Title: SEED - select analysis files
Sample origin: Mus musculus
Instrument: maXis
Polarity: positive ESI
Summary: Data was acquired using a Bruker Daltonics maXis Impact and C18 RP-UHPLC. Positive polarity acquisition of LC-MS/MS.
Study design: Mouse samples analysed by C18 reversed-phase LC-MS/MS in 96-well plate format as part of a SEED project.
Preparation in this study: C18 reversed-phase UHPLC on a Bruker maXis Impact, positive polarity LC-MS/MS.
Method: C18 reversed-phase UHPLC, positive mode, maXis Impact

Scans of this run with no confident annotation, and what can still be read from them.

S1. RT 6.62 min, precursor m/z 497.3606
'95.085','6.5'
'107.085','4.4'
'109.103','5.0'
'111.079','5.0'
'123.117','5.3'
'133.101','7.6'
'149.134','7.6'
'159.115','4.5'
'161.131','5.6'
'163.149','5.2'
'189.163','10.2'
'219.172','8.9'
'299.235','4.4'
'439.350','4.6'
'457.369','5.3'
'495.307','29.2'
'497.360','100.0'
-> Fragments with one fitting formula: 107.085 C8H11+, 95.085 C7H11+.

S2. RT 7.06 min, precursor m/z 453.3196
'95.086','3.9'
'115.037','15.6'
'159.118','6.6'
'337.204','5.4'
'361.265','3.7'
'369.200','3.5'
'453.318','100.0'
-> C24H46NaO6+; most likely C24H46O6 as [M+Na]+. No structure assigned. A better scan would help confirm this. (p = 0.88).
Peaks:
- 95.086 = C7H11+
- 115.037 = C3H8NaO3+
- 159.118 = C12H15+
- 453.318 = C24H46NaO6+ (precursor)

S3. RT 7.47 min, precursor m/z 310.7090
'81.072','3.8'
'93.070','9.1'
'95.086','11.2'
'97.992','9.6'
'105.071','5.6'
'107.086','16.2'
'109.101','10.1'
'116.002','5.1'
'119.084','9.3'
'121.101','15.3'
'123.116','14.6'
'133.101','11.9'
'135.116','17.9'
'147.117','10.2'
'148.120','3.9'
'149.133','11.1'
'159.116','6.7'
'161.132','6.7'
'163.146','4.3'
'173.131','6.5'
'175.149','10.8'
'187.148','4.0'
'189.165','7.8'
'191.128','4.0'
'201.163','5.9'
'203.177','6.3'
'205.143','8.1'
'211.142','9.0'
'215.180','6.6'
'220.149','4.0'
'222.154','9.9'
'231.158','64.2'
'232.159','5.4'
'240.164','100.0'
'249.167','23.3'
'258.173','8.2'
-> Fragments with one fitting formula: 109.101 C8H13+, 107.086 C8H11+, 93.070 C7H9+.

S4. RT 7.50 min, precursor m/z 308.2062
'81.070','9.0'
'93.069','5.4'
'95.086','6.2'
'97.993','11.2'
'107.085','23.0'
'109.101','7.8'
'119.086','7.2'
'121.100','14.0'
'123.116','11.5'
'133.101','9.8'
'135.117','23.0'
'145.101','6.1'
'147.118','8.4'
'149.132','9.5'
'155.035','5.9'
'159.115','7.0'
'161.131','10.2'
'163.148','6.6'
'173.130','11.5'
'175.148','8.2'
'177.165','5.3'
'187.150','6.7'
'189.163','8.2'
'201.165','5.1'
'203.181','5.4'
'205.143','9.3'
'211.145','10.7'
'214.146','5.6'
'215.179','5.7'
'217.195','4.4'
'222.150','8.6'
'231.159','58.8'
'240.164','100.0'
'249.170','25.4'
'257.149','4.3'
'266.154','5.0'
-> Fragments with one fitting formula: 95.086 C7H11+, 81.070 C6H9+.

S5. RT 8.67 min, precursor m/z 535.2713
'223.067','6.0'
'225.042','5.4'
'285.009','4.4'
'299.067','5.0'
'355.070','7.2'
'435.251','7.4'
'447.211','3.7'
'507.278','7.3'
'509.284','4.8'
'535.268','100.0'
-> Likely siloxane background ion. A better scan would help confirm this. (p = 0.93)

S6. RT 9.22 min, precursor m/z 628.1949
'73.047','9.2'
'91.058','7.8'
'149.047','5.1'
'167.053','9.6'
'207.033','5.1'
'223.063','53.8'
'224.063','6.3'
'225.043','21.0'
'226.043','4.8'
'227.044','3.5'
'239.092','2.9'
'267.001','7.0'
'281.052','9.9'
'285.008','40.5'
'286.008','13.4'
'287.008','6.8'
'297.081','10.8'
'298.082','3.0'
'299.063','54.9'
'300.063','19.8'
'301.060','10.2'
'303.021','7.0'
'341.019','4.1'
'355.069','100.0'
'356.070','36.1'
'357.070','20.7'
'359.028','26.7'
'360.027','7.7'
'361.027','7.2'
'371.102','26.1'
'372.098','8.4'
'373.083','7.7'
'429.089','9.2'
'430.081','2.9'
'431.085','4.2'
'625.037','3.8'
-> Likely siloxane background ion. (p = 0.95)

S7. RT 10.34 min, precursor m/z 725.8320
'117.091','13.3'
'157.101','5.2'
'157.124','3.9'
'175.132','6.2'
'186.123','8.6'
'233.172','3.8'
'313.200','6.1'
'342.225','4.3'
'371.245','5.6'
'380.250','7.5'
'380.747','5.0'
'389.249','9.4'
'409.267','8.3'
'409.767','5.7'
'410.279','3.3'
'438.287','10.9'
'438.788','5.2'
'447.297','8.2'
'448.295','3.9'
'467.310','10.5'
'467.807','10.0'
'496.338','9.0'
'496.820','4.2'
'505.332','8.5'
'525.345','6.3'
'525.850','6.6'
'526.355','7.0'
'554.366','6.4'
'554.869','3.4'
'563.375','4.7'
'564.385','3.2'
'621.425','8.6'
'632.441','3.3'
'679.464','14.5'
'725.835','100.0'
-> Fragments with one fitting formula: 157.101 C12H13+, 117.091 C6H13O2+.

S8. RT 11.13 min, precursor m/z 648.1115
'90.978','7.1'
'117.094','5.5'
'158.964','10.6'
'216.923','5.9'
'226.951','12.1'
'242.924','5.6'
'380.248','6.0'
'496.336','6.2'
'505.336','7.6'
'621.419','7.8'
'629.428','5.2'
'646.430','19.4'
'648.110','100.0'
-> Likely inorganic or metal-containing ion. (p = 0.80)

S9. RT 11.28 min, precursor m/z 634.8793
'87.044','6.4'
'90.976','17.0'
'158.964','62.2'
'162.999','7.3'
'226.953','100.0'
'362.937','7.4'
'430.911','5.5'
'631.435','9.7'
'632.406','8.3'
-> Likely inorganic or metal-containing ion. (p = 0.80)

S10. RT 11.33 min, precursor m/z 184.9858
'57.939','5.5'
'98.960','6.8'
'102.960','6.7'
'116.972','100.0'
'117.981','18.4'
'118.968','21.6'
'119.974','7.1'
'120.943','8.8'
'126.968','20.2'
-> Likely inorganic or metal-containing ion. (p = 0.80)

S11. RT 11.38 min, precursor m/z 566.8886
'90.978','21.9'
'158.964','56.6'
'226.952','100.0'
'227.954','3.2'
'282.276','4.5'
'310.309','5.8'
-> Likely inorganic or metal-containing ion. (p = 0.80)

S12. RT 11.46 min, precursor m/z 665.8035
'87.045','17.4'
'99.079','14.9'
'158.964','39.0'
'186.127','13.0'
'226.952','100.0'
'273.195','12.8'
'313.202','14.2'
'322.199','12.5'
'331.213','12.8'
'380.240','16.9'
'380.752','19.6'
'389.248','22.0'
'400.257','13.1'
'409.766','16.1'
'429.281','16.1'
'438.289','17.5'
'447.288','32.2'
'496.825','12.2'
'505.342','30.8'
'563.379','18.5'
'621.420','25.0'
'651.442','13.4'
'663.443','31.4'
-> Likely inorganic or metal-containing ion. A better scan would help confirm this. (p = 0.78)

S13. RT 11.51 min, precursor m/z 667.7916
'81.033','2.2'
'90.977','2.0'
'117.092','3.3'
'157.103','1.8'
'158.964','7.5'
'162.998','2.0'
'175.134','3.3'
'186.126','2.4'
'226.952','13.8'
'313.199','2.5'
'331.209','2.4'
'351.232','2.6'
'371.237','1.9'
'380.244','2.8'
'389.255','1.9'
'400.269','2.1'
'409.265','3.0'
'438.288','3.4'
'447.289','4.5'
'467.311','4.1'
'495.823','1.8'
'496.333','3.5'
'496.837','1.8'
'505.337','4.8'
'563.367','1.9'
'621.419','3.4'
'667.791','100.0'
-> Likely inorganic or metal-containing ion. A better scan would help confirm this. (p = 0.78)

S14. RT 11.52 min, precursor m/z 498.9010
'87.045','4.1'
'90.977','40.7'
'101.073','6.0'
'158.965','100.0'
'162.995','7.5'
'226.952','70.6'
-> Reads as salt cluster ion (C7H3O10F6Na6+). (p = 0.96)

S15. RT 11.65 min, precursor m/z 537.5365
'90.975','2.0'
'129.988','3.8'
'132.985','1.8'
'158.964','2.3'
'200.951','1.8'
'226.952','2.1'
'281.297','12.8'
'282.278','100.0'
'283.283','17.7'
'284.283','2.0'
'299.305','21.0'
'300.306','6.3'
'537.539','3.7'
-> [M+H]+ of C34H68N2O2; a weak lead is N-[2-(hexadecanoylamino)ethyl]hexadecanamide, CCCCCCCCCCCCCCCC(=O)NCCNC(=O)CCCCCCCCCCCCCCC or something close to it. A better scan would help confirm this. (p = 0.59).
Structure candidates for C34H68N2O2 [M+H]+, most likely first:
- N-[2-(hexadecanoylamino)ethyl]hexadecanamide, CCCCCCCCCCCCCCCC(=O)NCCNC(=O)CCCCCCCCCCCCCCC, p=0.59
- something else, p=0.41
Peaks:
- 282.278 = C18H36NO+
- 537.539 = C34H69N2O2+ (precursor)

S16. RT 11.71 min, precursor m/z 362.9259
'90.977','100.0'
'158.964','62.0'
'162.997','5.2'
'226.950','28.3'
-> Likely inorganic or metal-containing ion. (p = 0.80)
